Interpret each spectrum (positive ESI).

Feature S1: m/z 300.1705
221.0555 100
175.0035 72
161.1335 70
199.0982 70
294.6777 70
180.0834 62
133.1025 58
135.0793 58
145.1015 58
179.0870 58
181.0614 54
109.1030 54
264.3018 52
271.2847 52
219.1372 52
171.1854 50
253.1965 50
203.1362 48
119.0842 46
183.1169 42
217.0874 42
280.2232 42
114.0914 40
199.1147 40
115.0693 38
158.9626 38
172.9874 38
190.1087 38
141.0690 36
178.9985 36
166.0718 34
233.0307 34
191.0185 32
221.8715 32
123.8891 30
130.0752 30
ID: Low-mass fragments fit 161.1335 C12H17+, 145.1015 C11H13+. No confident formula. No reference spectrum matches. tR 465 s. Collision energy 15.

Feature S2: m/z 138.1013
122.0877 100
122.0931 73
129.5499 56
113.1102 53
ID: The ion is C7H12N3+. A better scan would help confirm this. Some main peaks are unassigned, so the spectrum may be mixed. The spectrum may be mixed. tR 782 s. Collision energy 15.

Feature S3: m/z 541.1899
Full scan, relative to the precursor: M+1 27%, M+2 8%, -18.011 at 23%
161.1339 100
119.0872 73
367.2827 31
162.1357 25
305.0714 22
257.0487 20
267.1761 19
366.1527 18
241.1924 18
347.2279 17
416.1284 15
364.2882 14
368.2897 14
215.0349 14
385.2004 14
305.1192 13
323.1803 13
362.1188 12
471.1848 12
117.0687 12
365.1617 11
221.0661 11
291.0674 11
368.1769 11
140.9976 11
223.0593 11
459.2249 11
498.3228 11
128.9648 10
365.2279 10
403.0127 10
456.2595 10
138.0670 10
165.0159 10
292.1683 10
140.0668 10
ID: Precursor loses C6H8O6 to 365.1617. No confident formula. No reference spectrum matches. tR 432 s. Collision energy 15.

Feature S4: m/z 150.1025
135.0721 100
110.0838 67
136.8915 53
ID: Ion formula probably C8H12N3+. The spectrum may be mixed. tR 691 s. Collision energy 15.

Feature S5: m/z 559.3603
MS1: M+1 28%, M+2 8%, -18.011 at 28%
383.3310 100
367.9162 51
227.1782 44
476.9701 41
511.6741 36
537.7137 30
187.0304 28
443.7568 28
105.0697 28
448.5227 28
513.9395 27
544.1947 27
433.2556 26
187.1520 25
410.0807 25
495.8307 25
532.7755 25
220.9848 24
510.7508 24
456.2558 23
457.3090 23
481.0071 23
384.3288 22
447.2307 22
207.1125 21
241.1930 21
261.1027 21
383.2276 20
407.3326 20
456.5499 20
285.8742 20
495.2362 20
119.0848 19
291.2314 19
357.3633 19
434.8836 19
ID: Precursor loses C6H8O6 to 383.3310. No confident formula. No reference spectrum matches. tR 458 s. Collision energy 15.

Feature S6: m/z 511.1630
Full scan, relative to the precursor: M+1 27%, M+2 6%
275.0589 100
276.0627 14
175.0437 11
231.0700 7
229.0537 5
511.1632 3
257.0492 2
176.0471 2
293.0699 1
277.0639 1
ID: Tentative formulas, best first: C24H31O10S+, score 0.18. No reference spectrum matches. tR 377 s. Collision energy 15.

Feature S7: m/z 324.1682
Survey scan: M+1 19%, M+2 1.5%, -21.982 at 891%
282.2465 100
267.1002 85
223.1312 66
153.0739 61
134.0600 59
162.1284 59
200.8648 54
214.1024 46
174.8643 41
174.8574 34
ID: The ion is C17H23N3NaO2+. Another ion of the same compound would help confirm this. Some main peaks are unassigned, so the spectrum may be mixed. tR 483 s. Collision energy 15.

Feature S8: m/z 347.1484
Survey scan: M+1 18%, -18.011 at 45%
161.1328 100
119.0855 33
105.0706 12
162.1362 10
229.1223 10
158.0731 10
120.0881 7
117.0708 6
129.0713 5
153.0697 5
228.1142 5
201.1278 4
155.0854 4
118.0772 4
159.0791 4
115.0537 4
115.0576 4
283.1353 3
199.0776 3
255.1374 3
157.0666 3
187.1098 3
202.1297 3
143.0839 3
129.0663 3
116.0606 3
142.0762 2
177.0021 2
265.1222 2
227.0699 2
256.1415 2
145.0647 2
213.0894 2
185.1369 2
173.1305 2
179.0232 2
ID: Ion formula probably C19H23O6+. tR 429 s. Collision energy 15.
Peak assignments: 229.1223 C15H17O2+; 201.1278 C14H17O+; 161.1328 C12H17+; 155.0854 C12H11+; 153.0697 C12H9+; 129.0713 C10H9+; 119.0855 C9H11+; 117.0708 C9H9+; 105.0706 C8H9+

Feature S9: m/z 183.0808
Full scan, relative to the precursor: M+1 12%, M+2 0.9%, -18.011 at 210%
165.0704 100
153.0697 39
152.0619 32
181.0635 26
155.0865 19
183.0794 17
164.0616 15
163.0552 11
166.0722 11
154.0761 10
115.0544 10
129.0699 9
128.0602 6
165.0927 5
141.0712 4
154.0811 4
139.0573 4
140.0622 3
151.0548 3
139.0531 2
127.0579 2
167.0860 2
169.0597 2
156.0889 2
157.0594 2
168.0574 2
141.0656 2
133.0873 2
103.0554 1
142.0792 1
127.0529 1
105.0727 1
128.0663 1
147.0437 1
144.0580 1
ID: Ion C13H11O+, likely [M+H]+ of C13H10O; structure open. tR 389 s. Collision energy 15.
Peak assignments: 183.0794 C13H11O+ precursor; 165.0704 C13H9+; 155.0865 C12H11+; 153.0697 C12H9+; 141.0712 C11H9+; 129.0699 C10H9+; 115.0544 C9H7+

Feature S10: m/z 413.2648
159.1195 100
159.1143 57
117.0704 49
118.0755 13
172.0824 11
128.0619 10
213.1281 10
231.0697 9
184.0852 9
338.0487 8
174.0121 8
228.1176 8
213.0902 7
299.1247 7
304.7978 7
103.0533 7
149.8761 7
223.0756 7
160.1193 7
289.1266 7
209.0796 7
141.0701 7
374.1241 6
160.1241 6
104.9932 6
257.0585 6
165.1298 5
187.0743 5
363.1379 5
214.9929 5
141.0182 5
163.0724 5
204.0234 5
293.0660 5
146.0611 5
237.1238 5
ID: Low-mass fragments fit 141.0701 C11H9+, 117.0704 C9H9+. No confident formula. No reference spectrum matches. The spectrum may be mixed. tR 323 s. Collision energy 15.

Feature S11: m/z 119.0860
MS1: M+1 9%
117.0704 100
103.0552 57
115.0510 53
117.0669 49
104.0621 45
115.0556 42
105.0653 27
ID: Ion formula probably C9H11+. tR 429 s. Collision energy 15.

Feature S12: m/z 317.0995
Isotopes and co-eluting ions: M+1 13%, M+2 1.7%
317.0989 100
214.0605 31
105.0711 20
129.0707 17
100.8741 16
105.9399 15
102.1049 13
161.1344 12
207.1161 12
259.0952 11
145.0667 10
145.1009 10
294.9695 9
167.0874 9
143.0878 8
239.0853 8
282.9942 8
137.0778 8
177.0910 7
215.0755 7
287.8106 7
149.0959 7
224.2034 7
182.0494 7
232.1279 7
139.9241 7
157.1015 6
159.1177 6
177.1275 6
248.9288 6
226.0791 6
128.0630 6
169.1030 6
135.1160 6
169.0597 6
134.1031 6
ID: Low-mass fragments fit 159.1177 C12H15+, 157.1015 C12H13+, 129.0707 C10H9+, 105.0711 C8H9+. Tentative formulas, best first: C18H15F2O3+, score 0.13. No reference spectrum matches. tR 391 s. Collision energy 15.

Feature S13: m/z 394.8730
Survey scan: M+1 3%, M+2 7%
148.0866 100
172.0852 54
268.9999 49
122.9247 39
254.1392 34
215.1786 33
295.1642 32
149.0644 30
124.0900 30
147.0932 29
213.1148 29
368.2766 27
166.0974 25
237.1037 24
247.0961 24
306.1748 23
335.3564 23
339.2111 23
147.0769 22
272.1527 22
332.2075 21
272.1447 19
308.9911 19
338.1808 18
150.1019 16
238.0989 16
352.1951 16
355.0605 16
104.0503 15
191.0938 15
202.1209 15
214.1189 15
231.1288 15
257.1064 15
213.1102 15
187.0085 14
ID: Low-mass fragments fit 104.0503 C7H6N+. No confident formula. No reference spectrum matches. tR 799 s. Collision energy 15.

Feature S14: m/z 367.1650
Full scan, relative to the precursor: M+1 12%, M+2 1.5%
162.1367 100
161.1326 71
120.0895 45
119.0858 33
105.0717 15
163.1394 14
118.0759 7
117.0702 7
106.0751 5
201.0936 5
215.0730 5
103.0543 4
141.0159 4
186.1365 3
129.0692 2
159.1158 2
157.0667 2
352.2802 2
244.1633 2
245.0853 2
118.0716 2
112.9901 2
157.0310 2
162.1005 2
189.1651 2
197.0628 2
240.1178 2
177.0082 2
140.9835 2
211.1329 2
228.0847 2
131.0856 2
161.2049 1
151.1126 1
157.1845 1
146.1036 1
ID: Ion formula probably C19H25O7+. The selected precursor is its M+2 isotope peak. tR 431 s. Collision energy 15.

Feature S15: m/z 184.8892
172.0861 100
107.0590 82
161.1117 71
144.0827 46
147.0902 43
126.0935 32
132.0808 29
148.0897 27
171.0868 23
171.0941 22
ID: No confident formula. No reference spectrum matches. The spectrum may be mixed. tR 612 s. Collision energy 15.

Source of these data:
MS platform: Waters SYNAPT G2-S
